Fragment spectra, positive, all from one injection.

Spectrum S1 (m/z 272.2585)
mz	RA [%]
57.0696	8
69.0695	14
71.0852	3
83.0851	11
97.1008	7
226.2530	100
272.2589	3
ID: [M+H]+ of C16H33NO2; a weak lead is 2-aminohexadecanoic acid, CCCCCCCCCCCCCCC(N)C(=O)O or something close to it. Class: Carboxylic acids and derivatives. RT 546 s.
Peak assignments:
- 272.2589 = C16H34NO2+ (precursor)
- 226.2530 = C15H32N+ (CH2O2 lost)
- 97.1008 = C7H13+
- 83.0851 = C6H11+
- 69.0695 = C5H9+
- 57.0696 = C4H9+
Structure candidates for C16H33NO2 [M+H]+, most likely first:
- 0.51 2-aminohexadecanoic acid, CCCCCCCCCCCCCCC(N)C(=O)O
- 0.49 none of these

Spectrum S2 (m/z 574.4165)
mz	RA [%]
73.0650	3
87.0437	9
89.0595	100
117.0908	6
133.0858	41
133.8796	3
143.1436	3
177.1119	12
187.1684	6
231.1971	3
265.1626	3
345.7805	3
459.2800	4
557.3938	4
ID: Tentatively CCCCCCCOCCOCCOCCOCCOCCOCCOCCOCCOCCOCCO (C27H56O11, [M+NH4]+). RT 533 s.
Peak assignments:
- 187.1684 = C11H23O2+
- 177.1119 = C8H17O4+
- 133.0858 = C6H13O3+
- 117.0908 = C6H13O2+
- 89.0595 = C4H9O2+
- 87.0437 = C4H7O2+
Structure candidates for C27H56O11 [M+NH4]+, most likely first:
- 0.62 CCCCCCCOCCOCCOCCOCCOCCOCCOCCOCCOCCOCCO
- 0.38 none of these

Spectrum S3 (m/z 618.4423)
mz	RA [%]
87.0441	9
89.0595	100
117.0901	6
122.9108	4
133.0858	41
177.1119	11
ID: C29H64NO12+; most likely C29H60O12 as [M+NH4]+. No structure assigned. Class: Organooxygen compounds. RT 534 s.
Peak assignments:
- 177.1119 = C8H17O4+
- 133.0858 = C6H13O3+
- 117.0901 = C6H13O2+
- 89.0595 = C4H9O2+
- 87.0441 = C4H7O2+
Structure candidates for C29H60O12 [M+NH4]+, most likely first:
- 0.10 CC(CO)OCC(C)OCC(C)OCC(C)OCC(C)OCC(C)OCC(C)OCCOCCOCCOCCO (in silico)
- 0.90 none of these

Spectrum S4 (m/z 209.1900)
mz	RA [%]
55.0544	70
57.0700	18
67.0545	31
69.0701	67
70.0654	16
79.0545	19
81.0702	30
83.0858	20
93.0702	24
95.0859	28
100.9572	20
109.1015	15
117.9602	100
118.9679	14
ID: Fragments with one fitting formula: 109.1015 C8H13+, 95.0859 C7H11+, 93.0702 C7H9+, 83.0858 C6H11+, 81.0702 C6H9+, 79.0545 C6H7+, 69.0701 C5H9+, 67.0545 C5H7+, 57.0700 C4H9+, 55.0544 C4H7+. No confident formula. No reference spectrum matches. RT 533 s.

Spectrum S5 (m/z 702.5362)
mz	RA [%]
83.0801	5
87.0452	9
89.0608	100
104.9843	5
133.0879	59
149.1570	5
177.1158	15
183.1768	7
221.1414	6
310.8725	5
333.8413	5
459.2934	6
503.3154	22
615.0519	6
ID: Tentative composition C35H76NO12+. RT 547 s.

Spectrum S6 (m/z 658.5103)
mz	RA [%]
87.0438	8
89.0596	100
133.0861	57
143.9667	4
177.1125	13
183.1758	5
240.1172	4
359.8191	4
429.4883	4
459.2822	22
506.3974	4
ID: C33H72NO11+; most likely C33H68O11 as [M+NH4]+. No structure assigned. Class: Organooxygen compounds. RT 541 s.
Peak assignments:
- 177.1125 = C8H17O4+
- 133.0861 = C6H13O3+
- 89.0596 = C4H9O2+
- 87.0438 = C4H7O2+
Structure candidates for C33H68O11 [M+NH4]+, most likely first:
- 0.23 C13-Alcohol-10-ethoxylate, CCCCCCCCCCCCCOCCOCCOCCOCCOCCOCCOCCOCCOCCOCCO
- 0.20 CCCCCCCCCCCC(C)OCCOCCOCCOCCOCCOCCOCCOCCOCCOCCO
- 0.05 CC(C)CCCCCCCCCCOCCOCCOCCOCCOCCOCCOCCOCCOCCOCCO
- 0.52 none of these

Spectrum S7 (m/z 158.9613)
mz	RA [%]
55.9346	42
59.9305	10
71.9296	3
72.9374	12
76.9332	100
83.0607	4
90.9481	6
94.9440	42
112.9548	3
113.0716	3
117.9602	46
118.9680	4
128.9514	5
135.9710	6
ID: Reads as inorganic or metal-containing ion. RT 542 s.

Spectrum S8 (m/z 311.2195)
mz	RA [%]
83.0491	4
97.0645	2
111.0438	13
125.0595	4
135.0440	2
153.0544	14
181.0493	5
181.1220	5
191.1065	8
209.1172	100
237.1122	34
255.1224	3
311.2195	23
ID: Fragments with one fitting formula: 153.0544 C8H9O3+, 111.0438 C6H7O2+. No confident formula. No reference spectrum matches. RT 529 s.

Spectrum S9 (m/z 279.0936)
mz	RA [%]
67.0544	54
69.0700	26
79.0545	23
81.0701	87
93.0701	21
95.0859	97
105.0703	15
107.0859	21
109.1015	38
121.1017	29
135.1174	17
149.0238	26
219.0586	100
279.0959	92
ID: Fragments with one fitting formula: 95.0859 C7H11+, 93.0701 C7H9+, 81.0701 C6H9+, 79.0545 C6H7+, 69.0700 C5H9+, 67.0544 C5H7+. No confident formula. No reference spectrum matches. RT 525 s.

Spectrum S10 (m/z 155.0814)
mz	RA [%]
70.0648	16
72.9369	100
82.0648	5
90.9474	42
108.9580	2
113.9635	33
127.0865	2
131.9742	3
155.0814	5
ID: Tentative composition C7H11N2O2+. Some main peaks are unassigned, so the spectrum may be mixed. RT 535 s.

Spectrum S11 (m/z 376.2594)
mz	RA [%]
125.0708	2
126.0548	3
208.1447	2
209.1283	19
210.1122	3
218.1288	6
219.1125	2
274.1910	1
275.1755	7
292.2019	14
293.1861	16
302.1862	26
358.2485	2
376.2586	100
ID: Likely CC(C)(C)C(=O)Nc1cc(NC(=O)C(C)(C)C)cc(NC(=O)C(C)(C)C)c1 (C21H33N3O3, [M+H]+). Class: Benzene and substituted derivatives. RT 532 s.
Peak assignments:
- 376.2586 = C21H34N3O3+ (precursor)
- 358.2485 = C21H32N3O2+ (H2O lost)
- 302.1862 = C17H24N3O2+ (C4H10O lost)
- 293.1861 = C16H25N2O3+ (C5H9N lost)
- 292.2019 = C16H26N3O2+ (*Nc1cc(NC(=O)C(C)(C)C)cc(NC(=O)C(C)(C)C)c1)
- 275.1755 = C16H23N2O2+ (*c1cc(NC(=O)C(C)(C)C)cc(NC(=O)C(C)(C)C)c1)
- 219.1125 = C12H15N2O2+
- 218.1288 = C12H16N3O+
- 210.1122 = C11H16NO3+
- 209.1283 = C11H17N2O2+
- 208.1447 = C11H18N3O+
- 126.0548 = C6H8NO2+
- 125.0708 = C6H9N2O+
Structure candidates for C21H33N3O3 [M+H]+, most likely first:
- 0.70 CC(C)(C)C(=O)Nc1cc(NC(=O)C(C)(C)C)cc(NC(=O)C(C)(C)C)c1
- 0.30 none of these

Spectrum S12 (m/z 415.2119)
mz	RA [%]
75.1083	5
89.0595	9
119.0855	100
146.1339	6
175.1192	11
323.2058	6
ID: Tentative composition C24H31O6+. RT 535 s.
Peak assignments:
- 119.0855 = C9H11+
Structure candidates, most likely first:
- 0.30 Schizandrin, COc1cc2c(c(OC)c1OC)-c1c(cc(OC)c(OC)c1OC)CC(C)(O)C(C)C2 as [M+H-H2O]+
- 0.08 Dimethyldibenzylidene sorbitol, Cc1ccc(C2OC3COC(c4ccc(C)c(C)c4)OC3C(C(O)CO)O2)cc1C as [M+H]+
- 0.62 none of these

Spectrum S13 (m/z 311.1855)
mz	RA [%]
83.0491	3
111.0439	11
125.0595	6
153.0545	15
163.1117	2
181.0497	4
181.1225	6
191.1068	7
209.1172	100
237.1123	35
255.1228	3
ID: C17H27O5+; most likely C17H26O5 as [M+H]+. No structure assigned. RT 530 s.
Peak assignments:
- 237.1123 = C13H17O4+ (C4H10O lost)
- 209.1172 = C12H17O3+
- 191.1068 = C12H15O2+
- 181.1225 = C11H17O2+
- 153.0545 = C8H9O3+
- 125.0595 = C7H9O2+
- 111.0439 = C6H7O2+

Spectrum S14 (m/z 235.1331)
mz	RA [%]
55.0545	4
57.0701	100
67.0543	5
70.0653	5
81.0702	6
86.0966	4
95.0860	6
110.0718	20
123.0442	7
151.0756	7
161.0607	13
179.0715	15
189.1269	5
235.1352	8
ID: C14H19O3+; most likely C14H18O3 as [M+H]+. No structure assigned. RT 544 s.
Peak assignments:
- 235.1352 = C14H19O3+ (precursor)
- 189.1269 = C13H17O+ (CH2O2 lost)
- 151.0756 = C9H11O2+ (C5H8O lost)
- 123.0442 = C7H7O2+
- 95.0860 = C7H11+
- 81.0702 = C6H9+
- 67.0543 = C5H7+
- 57.0701 = C4H9+
- 55.0545 = C4H7+

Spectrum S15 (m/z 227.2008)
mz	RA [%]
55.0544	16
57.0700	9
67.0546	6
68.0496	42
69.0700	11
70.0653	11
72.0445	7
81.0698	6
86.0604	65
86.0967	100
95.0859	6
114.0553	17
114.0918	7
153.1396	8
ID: Fragments with one fitting formula: 95.0859 C7H11+, 81.0698 C6H9+, 69.0700 C5H9+, 67.0546 C5H7+, 57.0700 C4H9+, 55.0544 C4H7+. No confident formula. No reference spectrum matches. RT 540 s.

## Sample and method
Source: Amycolatopsis japonicum
Instrument: Orbitrap ID-X
Preparation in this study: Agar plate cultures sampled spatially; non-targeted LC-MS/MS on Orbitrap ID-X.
This injection: setting: agar plate
Dataset: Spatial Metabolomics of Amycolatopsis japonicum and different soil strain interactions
